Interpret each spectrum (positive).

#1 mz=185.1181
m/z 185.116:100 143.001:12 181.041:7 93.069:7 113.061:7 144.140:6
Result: Tentative composition C10H17O3+. This scan alone may not settle the call. Observed at 341 s.

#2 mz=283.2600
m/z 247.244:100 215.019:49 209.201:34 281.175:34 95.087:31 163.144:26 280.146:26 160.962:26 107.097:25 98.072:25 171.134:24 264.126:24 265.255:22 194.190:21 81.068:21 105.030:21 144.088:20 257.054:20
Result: Tentative composition C18H35O2+. This scan alone may not settle the call. Much of the strong signal is not assigned to this ion. Observed at 228 s.

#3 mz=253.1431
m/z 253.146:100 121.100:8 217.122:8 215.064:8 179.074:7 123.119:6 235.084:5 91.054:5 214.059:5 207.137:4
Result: Tentative composition C14H21O4+. Observed at 339 s.

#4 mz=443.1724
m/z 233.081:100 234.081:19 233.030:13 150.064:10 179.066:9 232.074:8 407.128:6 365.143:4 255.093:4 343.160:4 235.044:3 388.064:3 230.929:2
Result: Ranked ion formulas (unconfirmed): C22H27N4O4S+ (score 0.21, explains 89%). Observed at 163 s.

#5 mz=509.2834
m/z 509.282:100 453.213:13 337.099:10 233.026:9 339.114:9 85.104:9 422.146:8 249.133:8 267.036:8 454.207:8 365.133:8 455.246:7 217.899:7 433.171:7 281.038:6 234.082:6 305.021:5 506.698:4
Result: Tentative composition C29H43NaO4P+. This ion alone may not settle the call. Observed at 410 s.

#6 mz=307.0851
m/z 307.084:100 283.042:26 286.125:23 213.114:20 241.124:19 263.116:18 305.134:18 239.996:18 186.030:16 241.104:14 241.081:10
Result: Tentative composition C13H15N4O3S+. This scan alone may not settle the call. Observed at 146 s.

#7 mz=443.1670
m/z 233.076:100[C11H14NaO4+] 234.079:19 233.038:11 400.126:11 234.052:11 197.088:9 127.013:9 150.070:9 321.226:9 345.168:9 235.073:8[C14H12NaO2+] 365.117:8[C16H22NaO8+ (loss of C6H6)] 389.092:7 361.155:7 315.120:7 441.180:6 420.126:6 401.071:5
Result: Tentative composition C22H28NaO8+. This scan alone may not settle the call. Estimated probability 0.86. Observed at 318 s.

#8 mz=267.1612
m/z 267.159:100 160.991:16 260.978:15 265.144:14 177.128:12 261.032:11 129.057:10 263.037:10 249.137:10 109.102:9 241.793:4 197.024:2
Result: Tentative composition C15H23O4+. This scan alone may not settle the call. Observed at 166 s.

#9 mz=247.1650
m/z 124.089:100[C6H10N3+ (loss of C6H9N3)] 247.167:63[precursor] 125.083:40[C5H9N4+ (loss of C7H10N2)] 176.128:33 206.140:28[C10H16N5+ (loss of C2H3N)] 124.049:19 105.032:18 230.111:18 145.087:16 109.098:14 207.141:9
Result: Tentative composition C12H19N6+. This scan alone may not settle the call. Estimated probability 0.86. Observed at 425 s.

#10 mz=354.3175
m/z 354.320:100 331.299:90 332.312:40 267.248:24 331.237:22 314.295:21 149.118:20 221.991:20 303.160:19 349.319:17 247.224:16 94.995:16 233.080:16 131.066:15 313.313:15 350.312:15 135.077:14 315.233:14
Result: No confident match or formula. Observed at 406 s.

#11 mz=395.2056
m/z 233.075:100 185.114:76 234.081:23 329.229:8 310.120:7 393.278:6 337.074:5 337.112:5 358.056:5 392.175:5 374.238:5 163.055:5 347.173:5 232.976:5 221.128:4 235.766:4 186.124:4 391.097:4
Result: Tentative composition C19H32NaO7+. This ion alone may not settle the call. Much of the strong signal is not assigned to this ion. Observed at 179 s.

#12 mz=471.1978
m/z 261.111:100 233.083:71[C13H13O4+] 261.078:28[C14H13O5+] 262.114:20 201.001:13 130.127:12 225.096:12[C8H17O7+] 149.067:10 324.015:10 234.075:10 199.762:9 234.058:8 469.298:8 274.028:8 268.060:8 230.054:7 261.030:7 368.914:7
Result: C24H32NaO8+; most likely C24H32O8 as [M+Na]+. No structure assigned. This scan alone may not settle the call. Estimated probability 0.77. Observed at 139 s.

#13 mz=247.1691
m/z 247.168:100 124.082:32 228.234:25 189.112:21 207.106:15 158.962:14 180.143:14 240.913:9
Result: Tentative composition C16H23O2+. This scan alone may not settle the call. Observed at 384 s.

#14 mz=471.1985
m/z 261.110:100 233.072:50 337.104:32[C18H18NaO5+ (loss of C6H14O3)] 261.061:21[C10H13O8+] 262.091:20 215.027:14 416.064:12 377.108:12 363.258:11 308.152:11 227.027:10 259.094:10 261.020:9 261.324:8 263.120:8 311.251:7 426.012:6 261.792:5
Result: C24H32NaO8+; most likely C24H32O8 as [M+Na]+. No structure assigned. This scan alone may not settle the call. Estimated probability 0.77. Observed at 215 s.

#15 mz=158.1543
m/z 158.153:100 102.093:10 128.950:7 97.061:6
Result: Tentative composition C9H20NO+. Observed at 261 s.

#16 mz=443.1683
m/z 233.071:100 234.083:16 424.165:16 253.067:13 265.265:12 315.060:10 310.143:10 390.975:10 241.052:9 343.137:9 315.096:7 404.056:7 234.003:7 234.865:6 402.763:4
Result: Ion formula C22H28NaO8+; adduct and structure open. This scan alone may not settle the call. Much of the strong signal is not assigned to this ion. Observed at 348 s.

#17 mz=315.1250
m/z 149.059:100[C9H9O2+ (loss of C9H10O3)] 149.028:11 150.062:11 142.129:5 105.026:4 261.239:4 313.272:3 291.057:3
Result: Likely Diethylene glycol dibenzoate, O=C(OCCOCCOC(=O)c1ccccc1)c1ccccc1 or a close isomer (C18H18O5, [M+H]+). Estimated probability 0.87. Observed at 479 s.
Ranked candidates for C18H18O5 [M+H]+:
- Diethylene glycol dibenzoate, O=C(OCCOCCOC(=O)c1ccccc1)c1ccccc1 0.43
- not listed 0.57

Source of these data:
Mass spectrometer: maXis
Sample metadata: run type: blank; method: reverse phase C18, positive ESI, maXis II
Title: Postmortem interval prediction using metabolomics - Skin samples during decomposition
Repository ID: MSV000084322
